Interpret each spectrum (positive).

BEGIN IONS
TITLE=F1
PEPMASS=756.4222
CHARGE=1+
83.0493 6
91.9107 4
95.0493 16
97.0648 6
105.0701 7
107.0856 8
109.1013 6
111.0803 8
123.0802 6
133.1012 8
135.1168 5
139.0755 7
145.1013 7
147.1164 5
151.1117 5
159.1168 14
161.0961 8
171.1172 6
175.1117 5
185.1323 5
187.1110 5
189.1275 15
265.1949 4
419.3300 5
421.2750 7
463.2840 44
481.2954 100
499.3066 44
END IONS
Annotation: C38H62NO14+; most likely C38H58O14 as [M+NH4]+. No structure assigned. RT 3.3 min.

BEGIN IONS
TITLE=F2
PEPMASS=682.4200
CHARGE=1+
83.0856 38 C6H11+
95.0856 37 C7H11+
109.1012 40 C8H13+
111.0805 100 C7H11O+
119.0856 30 C9H11+
123.0805 44 C8H11O+
135.0806 35 C9H11O+
139.0755 38 C8H11O2+
145.1007 45 C11H13+
147.1169 30 C11H15+
149.0965 29 C10H13O+
171.1169 38 C13H15+
183.1169 33 C14H15+
187.1117 40 C13H15O+
189.1271 51 C13H17O+
307.2043 29 C22H27O+
325.2158 57 C22H29O2+
343.2270 49 C22H31O3+
367.2249 51
385.2373 97 C24H33O4+
387.2159 33 C23H31O5+
403.2494 28 C24H35O5+
467.3181 28
481.2911 48
483.3032 46
499.3055 84
500.3094 32
501.3121 97
END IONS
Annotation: Tentative composition C36H60NO11+. A better scan would help confirm this. RT 3.4 min.

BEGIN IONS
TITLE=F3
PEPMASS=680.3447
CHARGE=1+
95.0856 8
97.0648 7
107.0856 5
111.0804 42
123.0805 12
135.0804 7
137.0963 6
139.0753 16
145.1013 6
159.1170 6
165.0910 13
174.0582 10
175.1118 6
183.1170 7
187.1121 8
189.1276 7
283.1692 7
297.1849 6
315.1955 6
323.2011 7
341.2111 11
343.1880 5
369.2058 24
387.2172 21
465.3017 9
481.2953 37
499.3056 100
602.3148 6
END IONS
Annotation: By mass alone: 159.1170 C12H15+, 145.1013 C11H13+, 137.0963 C9H13O+, 135.0804 C9H11O+, 123.0805 C8H11O+, 111.0804 C7H11O+, 107.0856 C8H11+, 97.0648 C6H9O+, 95.0856 C7H11+. Tentative formulas, best first: C38H50NO10+ (score 0.38, explains 93%). RT 3.4 min.

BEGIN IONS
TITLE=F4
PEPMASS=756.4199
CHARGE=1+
91.9102 5
95.0491 14 C6H7O+
95.0855 7 C7H11+
97.0650 15 C6H9O+
107.0493 15 C7H7O+
107.0854 6 C8H11+
109.1011 5 C8H13+
111.0803 19 C7H11O+
121.0645 5 C8H9O+
123.0805 6 C8H11O+
133.0646 6 C9H9O+
135.0803 12 C9H11O+
139.0756 15 C8H11O2+
145.1009 17 C11H13+
147.1169 6 C11H15+
159.1168 15 C12H15+
161.0963 15 C11H13O+
173.0961 23 C12H13O+
175.1114 12 C12H15O+
187.1117 17 C13H15O+
189.1278 18 C13H17O+
215.1067 31 C14H15O2+
233.1171 17 C14H17O3+
241.1594 5 C17H21O+
387.2198 7
463.2850 40
481.2950 100
499.3045 75 C30H43O6+
END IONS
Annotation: Tentative composition C38H62NO14+. Another ion of the same compound would help confirm this. RT 3.4 min.

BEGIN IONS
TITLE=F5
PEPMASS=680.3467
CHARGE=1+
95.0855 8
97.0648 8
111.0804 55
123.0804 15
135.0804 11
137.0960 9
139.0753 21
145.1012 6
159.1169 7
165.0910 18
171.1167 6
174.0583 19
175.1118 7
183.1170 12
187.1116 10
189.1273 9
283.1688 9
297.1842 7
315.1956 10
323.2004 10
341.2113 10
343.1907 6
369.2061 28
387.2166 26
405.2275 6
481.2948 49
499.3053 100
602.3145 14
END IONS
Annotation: By mass alone: 171.1167 C13H15+, 159.1169 C12H15+, 145.1012 C11H13+, 111.0804 C7H11O+, 97.0648 C6H9O+, 95.0855 C7H11+. Tentative formulas, best first: C35H54NO10S+ (score 0.11, explains 100%). RT 3.4 min.

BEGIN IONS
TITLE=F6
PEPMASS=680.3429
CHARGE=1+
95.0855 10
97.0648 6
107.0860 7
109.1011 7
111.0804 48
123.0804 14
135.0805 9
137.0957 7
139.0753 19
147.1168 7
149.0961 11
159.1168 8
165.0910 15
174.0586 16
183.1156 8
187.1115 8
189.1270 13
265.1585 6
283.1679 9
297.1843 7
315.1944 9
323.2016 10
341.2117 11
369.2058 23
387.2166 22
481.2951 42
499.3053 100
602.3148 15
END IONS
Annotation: By mass alone: 159.1168 C12H15+, 149.0961 C10H13O+, 147.1168 C11H15+, 135.0805 C9H11O+, 111.0804 C7H11O+, 109.1011 C8H13+, 107.0860 C8H11+, 97.0648 C6H9O+, 95.0855 C7H11+. Tentative formulas, best first: C31H55NO13P+ (score 0.10, explains 97%). RT 3.4 min.

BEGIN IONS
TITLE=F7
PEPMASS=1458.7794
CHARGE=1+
95.0491 32 C6H7O+
97.0649 17 C6H9O+
107.0856 9 C8H11+
111.0806 22 C7H11O+
123.0804 13 C8H11O+
133.1012 10 C10H13+
135.0804 28 C9H11O+
137.0962 11 C9H13O+
139.0750 9 C8H11O2+
149.0963 17 C10H13O+
159.1172 12 C12H15+
161.0962 24 C11H13O+
171.1166 10 C13H15+
175.1119 14 C12H15O+
187.1122 14 C13H15O+
189.1274 15 C13H17O+
203.1430 11 C14H19O+
241.1587 14 C17H21O+
297.1851 10 C20H25O2+
325.2149 16 C22H29O2+
445.2736 18 C30H37O3+
463.2841 38 C30H39O4+
481.2949 100 C30H41O5+
499.3054 18 C30H43O6+
577.3143 10
607.3263 33
625.3376 69
643.3483 34
END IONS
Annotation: [2M+NH4]+ of C38H56O13; a weak lead is Cucurbitacin B 2-O-beta-D-glucoside, CC(=O)OC(C)(C)C=CC(=O)C(C)(O)C1C(O)CC2(C)C3CC=C4C(CC(OC5OC(CO)C(O)C(O)C5O)C(=O)C4(C)C)C3(C)C(=O)CC12C or something close to it. Another ion of the same compound would help confirm this. RT 3.5 min.

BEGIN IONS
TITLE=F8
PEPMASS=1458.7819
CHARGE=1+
91.9141 8
95.0490 39 C6H7O+
97.0647 19 C6H9O+
105.0700 9 C8H9+
111.0805 25 C7H11O+
123.0803 8 C8H11O+
135.0804 27 C9H11O+
145.1011 15 C11H13+
147.1170 9 C11H15+
149.0963 18 C10H13O+
159.1169 19 C12H15+
161.0961 22 C11H13O+
171.1168 14 C13H15+
175.1117 15 C12H15O+
187.1113 9 C13H15O+
189.1273 14 C13H17O+
199.1115 7 C14H15O+
203.1424 7 C14H19O+
241.1578 8 C17H21O+
259.1697 9 C17H23O2+
325.2151 8 C22H29O2+
445.2730 23 C30H37O3+
463.2862 46 C30H39O4+
481.2951 100 C30H41O5+
499.3047 9 C30H43O6+
607.3249 36
625.3385 80
643.3488 42
END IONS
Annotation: [2M+NH4]+ of C38H56O13; a weak lead is Cucurbitacin B 2-O-beta-D-glucoside, CC(=O)OC(C)(C)C=CC(=O)C(C)(O)C1C(O)CC2(C)C3CC=C4C(CC(OC5OC(CO)C(O)C(O)C5O)C(=O)C4(C)C)C3(C)C(=O)CC12C or something close to it. Another ion of the same compound would help confirm this. RT 3.5 min.

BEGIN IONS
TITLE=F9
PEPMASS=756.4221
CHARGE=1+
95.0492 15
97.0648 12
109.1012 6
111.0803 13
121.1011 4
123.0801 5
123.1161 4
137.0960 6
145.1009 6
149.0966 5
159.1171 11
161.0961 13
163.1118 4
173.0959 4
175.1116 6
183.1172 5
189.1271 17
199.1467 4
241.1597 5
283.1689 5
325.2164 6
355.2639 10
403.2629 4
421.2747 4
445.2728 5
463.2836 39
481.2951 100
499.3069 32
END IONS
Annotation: C38H62NO14+; most likely C38H58O14 as [M+NH4]+. No structure assigned. RT 3.5 min.

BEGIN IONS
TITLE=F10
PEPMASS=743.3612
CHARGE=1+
351.1423 11
683.3405 100 C36H52NaO11+ (C2H4O2 lost)
743.3627 50 C38H56NaO13+ (precursor)
END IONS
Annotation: [M+Na]+ of C38H56O13; a weak lead is Cucurbitacin B 2-O-beta-D-glucoside, CC(=O)OC(C)(C)C=CC(=O)C(C)(O)C1C(O)CC2(C)C3CC=C4C(CC(OC5OC(CO)C(O)C(O)C5O)C(=O)C4(C)C)C3(C)C(=O)CC12C or something close to it. Likely class: Steroids and steroid derivatives. RT 3.6 min.
Candidates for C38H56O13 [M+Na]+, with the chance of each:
Cucurbitacin B 2-O-beta-D-glucoside, CC(=O)OC(C)(C)C=CC(=O)C(C)(O)C1C(O)CC2(C)C3CC=C4C(CC(OC5OC(CO)C(O)C(O)C5O)C(=O)C4(C)C)C3(C)C(=O)CC12C (0.51)
CC(=O)OC(C)(C)CCC(=O)C(C)(O)C1C(OC2OC(CO)C(O)C(O)C2O)CC2(C)C3CC=C4C(C=C(O)C(=O)C4(C)C)C3(C)C(=O)CC12C (0.05)
CC(=O)OC(C)(C)C=CC(=O)C(C)(O)C1C(O)CC2(C)C3CC=C4C(CC5OC6OC(CO)C(O)C(O)C6OC5(O)C4(C)C)C3(C)C(=O)CC12C (0.03)
something else (0.41)

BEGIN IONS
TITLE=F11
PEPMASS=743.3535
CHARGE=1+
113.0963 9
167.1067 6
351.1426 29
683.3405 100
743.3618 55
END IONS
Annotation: By mass alone: 113.0963 C7H13O+. Tentative formulas, best first: C40H52N2NaO10+ (score 0.11, explains 82%). RT 3.7 min.

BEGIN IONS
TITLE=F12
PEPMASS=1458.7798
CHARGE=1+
95.0491 16 C6H7O+
97.0648 12 C6H9O+
111.0804 10 C7H11O+
123.0804 5 C8H11O+
133.1012 4 C10H13+
137.0961 5 C9H13O+
139.0753 5 C8H11O2+
145.1011 5 C11H13+
147.1167 7 C11H15+
151.1118 5 C10H15O+
159.1170 5 C12H15+
161.0961 13 C11H13O+
161.1324 4 C12H17+
163.1117 5 C11H15O+
171.1169 5 C13H15+
175.1118 6 C12H15O+
187.1117 4 C13H15O+
189.1273 11 C13H17O+
231.1015 5 C14H15O3+
241.1586 7 C17H21O+
265.1947 5 C20H25+
307.2048 4 C22H27O+
325.2161 6 C22H29O2+
421.2738 7 C28H37O3+
445.2739 6 C30H37O3+
463.2842 37 C30H39O4+
481.2949 100 C30H41O5+
499.3053 50 C30H43O6+
END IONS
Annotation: [2M+NH4]+ of C38H56O13; a weak lead is Cucurbitacin B 2-O-beta-D-glucoside, CC(=O)OC(C)(C)C=CC(=O)C(C)(O)C1C(O)CC2(C)C3CC=C4C(CC(OC5OC(CO)C(O)C(O)C5O)C(=O)C4(C)C)C3(C)C(=O)CC12C or something close to it. Likely class: Steroids and steroid derivatives. Another ion of the same compound would help confirm this. RT 3.7 min.

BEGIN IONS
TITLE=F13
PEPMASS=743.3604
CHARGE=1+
351.1416 27 C16H24NaO7+
683.3405 100 C36H52NaO11+ (C2H4O2 lost)
743.3616 58 C38H56NaO13+ (precursor)
END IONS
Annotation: [M+Na]+ of C38H56O13; probably Cucurbitacin B 2-O-beta-D-glucoside, CC(=O)OC(C)(C)C=CC(=O)C(C)(O)C1C(O)CC2(C)C3CC=C4C(CC(OC5OC(CO)C(O)C(O)C5O)C(=O)C4(C)C)C3(C)C(=O)CC12C or a near isomer. Likely class: Steroids and steroid derivatives. RT 3.7 min.
Candidates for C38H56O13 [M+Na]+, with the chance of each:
Cucurbitacin B 2-O-beta-D-glucoside, CC(=O)OC(C)(C)C=CC(=O)C(C)(O)C1C(O)CC2(C)C3CC=C4C(CC(OC5OC(CO)C(O)C(O)C5O)C(=O)C4(C)C)C3(C)C(=O)CC12C (0.49)
CC(=O)OC(C)(C)C=CC(=O)C(C)(O)C1C(OC2OC(CO)C(O)C(O)C2O)CC2(C)C3CC=C4C(CC(O)C(=O)C4(C)C)C3(C)C(=O)CC12C (0.05)
CC(=O)OC(C)(C)C=CC(=O)C(C)(O)C1C(O)CC2(C)C3CC=C4C(CC5OC6OC(CO)C(O)C(O)C6OC5(O)C4(C)C)C3(C)C(=O)CC12C (0.05)
something else (0.41)

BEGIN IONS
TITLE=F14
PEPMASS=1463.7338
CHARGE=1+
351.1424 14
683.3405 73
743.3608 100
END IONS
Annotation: Tentative composition C76H112NaO26+. Some main peaks are unassigned, so the spectrum may be mixed. RT 3.7 min.

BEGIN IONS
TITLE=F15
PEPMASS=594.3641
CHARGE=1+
111.0804 31 C7H11O+
123.0802 8 C8H11O+
132.9048 5
139.0755 11 C8H11O2+
165.0914 23 C10H13O2+
187.1118 7 C13H15O+
283.1693 5 C19H23O2+
323.2047 5
341.2113 8 C22H29O3+
343.1916 6 C21H27O4+
369.2058 33
387.2161 11 C23H31O5+
405.2265 8 C23H33O6+
481.2954 20 C30H41O5+
499.3062 100 C30H43O6+ (C2H9NO3 lost)
501.8567 5
576.2715 5
END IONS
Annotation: [M+NH4]+ of C32H48O9; a weak lead is CC(=O)OC(C)(C)C=CC(=O)C(C)(O)C1C(O)CC2(C)C3C(O)C=C4C(CC(O)C(O)C4(C)C)C3(C)C(=O)CC12C or something close to it. RT 3.8 min.
Candidates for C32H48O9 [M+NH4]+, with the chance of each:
CC(=O)OC(C)(C)C=CC(=O)C(C)(O)C1C(O)CC2(C)C3C(O)C=C4C(CC(O)C(O)C4(C)C)C3(C)C(=O)CC12C (0.34)
CC(=O)OC1C(C(C)(O)C(=O)C=CC(C)(C)O)C2(C)CC(=O)C3(C)C4CC(O)C(O)C(C)(C)C4=CCC3C2(C)C1O (0.05)
CC(=O)OC(C)(C)C=CC(=O)C(C)(O)C1C(O)CC2(C)C3CC=C(C(C)C)C(CC(=O)CO)C3(CO)C(=O)CC12C (0.04)
CC(=O)OC1C(O)C(C(C)(O)C(=O)C=CC(C)(C)O)C2(C)CC(=O)C3(C)C4CC(O)C(O)C(C)(C)C4=CCC3C12C (0.04)
something else (0.53)

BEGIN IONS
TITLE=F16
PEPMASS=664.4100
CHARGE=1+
83.0493 8 C5H7O+
83.0856 18 C6H11+
85.0285 24 C4H5O2+
95.0855 9 C7H11+
97.0285 7 C5H5O2+
107.0854 11 C8H11+
109.1013 65 C8H13+
127.0392 8 C6H7O3+
135.0801 38 C9H11O+
147.1168 20 C11H15+
149.0965 40 C10H13O+
159.1165 8 C12H15+
171.1172 8 C13H15+
173.1329 9 C13H17+
175.1115 11 C12H15O+
189.1267 40 C13H17O+
203.1431 8 C14H19O+
219.1380 10 C14H19O2+
307.2055 18 C22H27O+
319.2274 24 C20H31O3+
325.2169 45 C22H29O2+
343.2256 18 C22H31O3+
349.2169 10 C24H29O2+
367.2266 23 C24H31O3+
385.2378 55 C24H33O4+
449.3054 47
467.3153 100 C30H43O4+
563.3368 8 C35H47O6+
END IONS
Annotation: C36H58NO10+; most likely C36H54O10 as [M+NH4]+. No structure assigned. RT 3.9 min.
Candidates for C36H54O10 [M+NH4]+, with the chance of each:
CC(C)=CC1CC(C)(O)C2C(CC3(C)C4CC=C5C(CC(OC6OC(CO)C(O)C(O)C6O)C(=O)C5(C)C)C4(C)C(=O)CC23C)O1 (in silico) (0.12)
something else (0.88)

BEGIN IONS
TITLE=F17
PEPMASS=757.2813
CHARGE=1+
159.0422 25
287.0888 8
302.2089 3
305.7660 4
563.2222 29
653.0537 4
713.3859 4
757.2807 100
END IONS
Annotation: Tentative formulas, best first: C40H46NaO13+ (score 0.14, explains 71%). RT 3.9 min.

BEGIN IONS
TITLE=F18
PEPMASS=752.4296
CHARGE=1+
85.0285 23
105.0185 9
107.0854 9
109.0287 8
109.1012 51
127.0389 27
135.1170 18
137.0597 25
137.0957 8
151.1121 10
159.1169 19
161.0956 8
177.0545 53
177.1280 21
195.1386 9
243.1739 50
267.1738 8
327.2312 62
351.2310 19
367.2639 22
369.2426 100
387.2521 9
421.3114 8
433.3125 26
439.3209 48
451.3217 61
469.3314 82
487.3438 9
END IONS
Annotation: By mass alone: 159.1169 C12H15+, 151.1121 C10H15O+, 135.1170 C10H15+, 109.1012 C8H13+, 109.0287 C6H5O2+, 107.0854 C8H11+, 105.0185 C3H5O4+, 85.0285 C4H5O2+. RT 3.9 min.

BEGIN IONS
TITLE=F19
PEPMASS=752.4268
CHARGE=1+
85.0285 30 C4H5O2+
107.0857 22 C8H11+
109.1012 64 C8H13+
121.1012 14 C9H13+
127.0392 26 C6H7O3+
135.1167 21 C10H15+
137.0597 21 C8H9O2+
145.1010 9 C11H13+
159.1168 23 C12H15+
171.1172 15 C13H15+
177.0547 43 C10H9O3+
177.1276 20 C12H17O+
185.1328 8 C14H17+
195.1373 20 C12H19O2+
217.1594 15 C15H21O+
243.1749 60 C17H23O+
319.2280 24 C20H31O3+
327.2321 84 C22H31O2+
349.2523 9 C25H33O+
351.2322 21 C24H31O2+
367.2636 16 C25H35O2+
369.2431 100 C24H33O3+
387.2523 18 C24H35O4+
433.3089 24 C30H41O2+
439.3214 43 C29H43O3+
451.3212 60 C30H43O3+
469.3315 82 C30H45O4+
487.3413 18 C30H47O5+
END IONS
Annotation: Tentative composition C39H62NO13+. Another ion of the same compound would help confirm this. RT 3.9 min.

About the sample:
Organism or sample type: Cucumis melo
MS platform: q-exactive
Sample metadata: material: root; time: 45 days plant; treatment: untreated seeds (control)
Data set: Bacterized plants 2 - control and 3610
Tags: Bacillus, melon
Accession: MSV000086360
